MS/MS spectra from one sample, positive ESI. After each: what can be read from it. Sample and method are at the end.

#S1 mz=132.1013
86.0963 | 100 [C5H12N+ (loss of CH2O2)]
69.0717 | 15
87.1006 | 10
108.0664 | 6
84.0440 | 5 [C4H6NO+ (loss of C2H8O)]
121.0714 | 5
Result: [M+H]+ of C6H13NO2; a weak lead is Leucine, CC(C)CC(N)C(=O)O or something close to it. Confidence 0.62. Retention time: 0.4 min.
Ranked candidates for C6H13NO2 [M+H]+: Leucine, CC(C)CC(N)C(=O)O, p=62%; Isoleucine, CCC(C)C(N)C(=O)O, p=5%; not listed, p=33%

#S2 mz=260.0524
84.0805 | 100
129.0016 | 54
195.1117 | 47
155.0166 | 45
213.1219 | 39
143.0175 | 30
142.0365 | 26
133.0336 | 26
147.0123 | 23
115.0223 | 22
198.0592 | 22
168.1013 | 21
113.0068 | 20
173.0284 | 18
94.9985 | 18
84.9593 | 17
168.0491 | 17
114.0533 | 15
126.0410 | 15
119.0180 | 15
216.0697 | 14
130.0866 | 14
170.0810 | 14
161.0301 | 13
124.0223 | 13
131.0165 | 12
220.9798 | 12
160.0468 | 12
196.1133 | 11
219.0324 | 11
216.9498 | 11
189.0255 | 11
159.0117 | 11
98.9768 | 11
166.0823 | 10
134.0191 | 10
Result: Tentative composition C11H11NNaO5+. This ion alone may not settle the call. Retention time: 0.3 min.

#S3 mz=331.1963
130.0492 | 100 [C5H8NO3+]
157.1316 | 40 [C8H17N2O+]
86.0954 | 29 [C5H12N+]
147.0763 | 28 [C5H11N2O3+]
110.0714 | 20 [C5H8N3+]
129.1021 | 19 [C6H13N2O+]
84.0815 | 15 [C5H10N+]
84.0438 | 14 [C4H6NO+]
329.2052 | 11
156.0767 | 10 [C6H10N3O2+]
141.0993 | 8
246.1307 | 7 [C11H20NO5+ (loss of C3H7N3)]
329.1736 | 7
72.0812 | 6 [C4H10N+]
158.1350 | 6
148.0809 | 6
141.0649 | 5 [C6H9N2O2+]
168.0669 | 5 [C8H10NO3+]
165.1034 | 5 [C9H13N2O+]
173.1256 | 5
116.0706 | 5 [C5H10NO2+]
152.0700 | 5 [C8H10NO2+]
146.0978 | 5 [C10H12N+]
129.0672 | 4 [C5H9N2O2+]
101.0698 | 4 [C4H9N2O+]
128.0698 | 4 [C6H10NO2+]
228.0666 | 4
174.0544 | 4 [C10H8NO2+]
209.0873 | 4 [C5H13N4O5+]
329.0806 | 4
137.0470 | 4
167.0440 | 4 [C7H7N2O3+]
130.1040 | 4
136.0627 | 4
159.0753 | 4
127.0812 | 4
Result: Tentative composition C14H27N4O5+. Confidence 0.69. Retention time: 0.5 min.

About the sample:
Organism or sample type: Mus musculus
Instrument: maXis
Preparation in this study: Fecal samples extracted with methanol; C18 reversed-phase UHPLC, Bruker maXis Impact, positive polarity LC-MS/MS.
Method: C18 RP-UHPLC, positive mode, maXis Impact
Extract: methanol
Material: feces
Data set: SEED Mouse Fecal
Tags: mouse, fecal, SEED
Repository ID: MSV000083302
